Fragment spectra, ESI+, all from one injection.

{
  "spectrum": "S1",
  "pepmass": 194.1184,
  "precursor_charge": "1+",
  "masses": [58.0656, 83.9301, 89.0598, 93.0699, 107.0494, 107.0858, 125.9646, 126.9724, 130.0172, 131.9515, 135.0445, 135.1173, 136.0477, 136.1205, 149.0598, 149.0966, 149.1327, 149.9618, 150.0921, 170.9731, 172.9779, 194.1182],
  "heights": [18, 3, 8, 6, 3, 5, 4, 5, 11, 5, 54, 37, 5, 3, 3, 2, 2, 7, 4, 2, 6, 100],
  "ion": ["C3H8N+", "", "", "C7H9+", "C7H7O+ loss of C4H9NO", "C8H11+ loss of C3H5NO2", "", "", "", "", "C8H7O2+ loss of C3H9N", "C10H15+ loss of CHNO2", "", "", "C9H9O2+ loss of C2H7N", "C10H13O+ loss of CH3NO", "", "", "C9H12NO+ loss of C2H4O", "", "", "precursor"]
}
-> Best ion formula, uncertain: C11H16NO2+. Retention 4.1 min.
Possible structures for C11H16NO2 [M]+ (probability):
  (3-carboxyphenyl)methyl-trimethylazanium, C[N+](C)(C)Cc1cccc(C(=O)O)c1, p=0.45
  (4-carboxyphenyl)methyl-trimethylazanium, C[N+](C)(C)Cc1ccc(C(=O)O)cc1, p=0.05
  none of these, p=0.50

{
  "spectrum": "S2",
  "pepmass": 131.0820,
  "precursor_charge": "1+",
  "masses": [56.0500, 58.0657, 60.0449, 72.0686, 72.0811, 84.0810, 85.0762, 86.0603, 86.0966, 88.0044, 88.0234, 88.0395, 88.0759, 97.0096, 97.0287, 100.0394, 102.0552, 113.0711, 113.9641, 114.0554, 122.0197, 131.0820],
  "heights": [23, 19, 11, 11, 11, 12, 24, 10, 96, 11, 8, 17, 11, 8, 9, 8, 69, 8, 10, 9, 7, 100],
  "ion": ["C3H6N+ loss of C2H5NO2", "C3H8N+ loss of C2H3NO2", "C2H6NO+ loss of C3H5NO", "", "C4H10N+ loss of CHNO2", "", "C4H9N2+ loss of CH2O2", "C4H8NO+ loss of CH3NO", "", "", "", "C3H6NO2+ loss of C2H5N", "C4H10NO+ loss of HNCO", "", "", "C4H6NO2+ loss of CH5N", "C4H8NO2+ loss of CH3N", "C5H9N2O+ loss of H2O", "", "C5H8NO2+ loss of NH3", "", "precursor"]
}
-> Likely formula C5H10N2O2 ([M+H]+, ion C5H11N2O2+). Retention 4.1 min.
Possible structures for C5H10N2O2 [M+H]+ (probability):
  2-imidazolidin-1-ylacetic acid, O=C(O)CN1CCNC1, p=0.26
  none of these, p=0.74

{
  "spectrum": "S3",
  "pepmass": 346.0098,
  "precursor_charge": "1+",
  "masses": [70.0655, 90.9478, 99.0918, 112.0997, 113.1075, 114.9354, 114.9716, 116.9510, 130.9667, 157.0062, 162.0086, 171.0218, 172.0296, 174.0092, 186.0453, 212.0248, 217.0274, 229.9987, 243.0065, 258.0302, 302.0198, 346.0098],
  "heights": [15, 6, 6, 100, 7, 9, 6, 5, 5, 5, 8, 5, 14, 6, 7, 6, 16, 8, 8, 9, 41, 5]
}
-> Losses from the precursor: CO2 to 302.0198. By mass alone: 113.1075 C6H13N2+, 99.0918 C5H11N2+, 70.0655 C4H8N+. Often a marker: 70.0655 (proline immonium); isomers are possible. No confident formula. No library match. Retention 4.1 min.

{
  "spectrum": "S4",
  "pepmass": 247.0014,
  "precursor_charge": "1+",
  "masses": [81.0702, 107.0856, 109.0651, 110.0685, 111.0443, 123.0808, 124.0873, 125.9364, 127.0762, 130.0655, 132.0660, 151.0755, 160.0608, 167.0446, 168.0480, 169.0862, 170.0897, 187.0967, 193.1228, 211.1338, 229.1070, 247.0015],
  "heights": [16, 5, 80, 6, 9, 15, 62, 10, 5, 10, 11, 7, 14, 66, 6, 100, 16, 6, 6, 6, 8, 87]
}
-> Losses from the precursor: SO3 to 167.0446. By mass alone: 111.0443 C6H7O2+. No confident formula. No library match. Retention 4.1 min.

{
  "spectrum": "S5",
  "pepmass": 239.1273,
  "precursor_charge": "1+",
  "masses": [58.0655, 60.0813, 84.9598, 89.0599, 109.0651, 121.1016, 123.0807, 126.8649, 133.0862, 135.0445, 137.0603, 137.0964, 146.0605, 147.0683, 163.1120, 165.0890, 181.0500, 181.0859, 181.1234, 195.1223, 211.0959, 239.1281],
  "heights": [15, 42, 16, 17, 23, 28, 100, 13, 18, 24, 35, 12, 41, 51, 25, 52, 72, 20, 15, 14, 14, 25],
  "ion": ["", "", "", "C4H9O2+", "C7H9O+", "C9H13+", "C8H11O+", "", "C6H13O3+", "C8H7O2+", "C8H9O2+", "C9H13O+", "", "", "C11H15O+ loss of C2H4O3", "", "C9H9O4+ loss of C4H10", "C10H13O3+ loss of C3H6O", "C11H17O2+ loss of C2H2O2", "", "", "precursor"]
}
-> Best ion formula, uncertain: C13H19O4+. This scan alone may not settle the call. Retention 4.1 min.

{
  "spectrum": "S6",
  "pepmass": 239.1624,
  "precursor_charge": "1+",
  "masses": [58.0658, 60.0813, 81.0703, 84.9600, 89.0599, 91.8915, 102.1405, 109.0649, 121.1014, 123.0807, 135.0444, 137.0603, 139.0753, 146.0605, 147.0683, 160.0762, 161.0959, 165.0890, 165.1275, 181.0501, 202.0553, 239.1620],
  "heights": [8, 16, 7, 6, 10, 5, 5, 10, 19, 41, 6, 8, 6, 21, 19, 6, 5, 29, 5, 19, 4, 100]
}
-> Best ion formula, uncertain: C12H24NaO3+. This ion alone may not settle the call. Retention 4.1 min.

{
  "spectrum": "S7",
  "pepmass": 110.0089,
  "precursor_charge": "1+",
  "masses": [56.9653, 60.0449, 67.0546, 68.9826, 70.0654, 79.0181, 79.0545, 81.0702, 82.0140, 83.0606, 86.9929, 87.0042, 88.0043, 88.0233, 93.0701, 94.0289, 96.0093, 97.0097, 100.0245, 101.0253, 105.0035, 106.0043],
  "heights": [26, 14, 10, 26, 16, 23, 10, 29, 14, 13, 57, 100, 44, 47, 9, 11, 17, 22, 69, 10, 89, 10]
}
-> Reads as magnesium adduct ion (MgC3H4NO2+). Retention 4.1 min.

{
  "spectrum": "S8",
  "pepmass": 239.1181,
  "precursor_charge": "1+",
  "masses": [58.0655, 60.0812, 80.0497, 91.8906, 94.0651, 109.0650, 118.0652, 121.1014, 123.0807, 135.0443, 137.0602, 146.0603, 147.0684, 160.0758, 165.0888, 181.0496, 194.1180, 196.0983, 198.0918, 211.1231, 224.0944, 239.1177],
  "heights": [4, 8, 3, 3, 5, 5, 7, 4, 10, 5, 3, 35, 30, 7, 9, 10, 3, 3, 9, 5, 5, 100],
  "ion": ["C3H8N+", "", "C5H6N+", "", "C6H8N+", "C7H9O+", "C8H8N+", "", "C8H11O+", "", "", "C9H8NO+ loss of C6H7N", "C9H9NO+•", "C10H10NO+ loss of C5H5N", "", "", "", "", "C13H12NO+ loss of C2H3N", "C14H15N2+ loss of CO", "C14H12N2O+•", "precursor"]
}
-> Likely formula C15H14N2O ([M+H]+, ion C15H15N2O+). This scan alone may not settle the call. Retention 4.2 min.

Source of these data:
Species: Rattus norvegicus
Instrument: Q Exactive
Sample metadata: sex: female
Project: Nicotine Feeding Response Metabolomics
Accession: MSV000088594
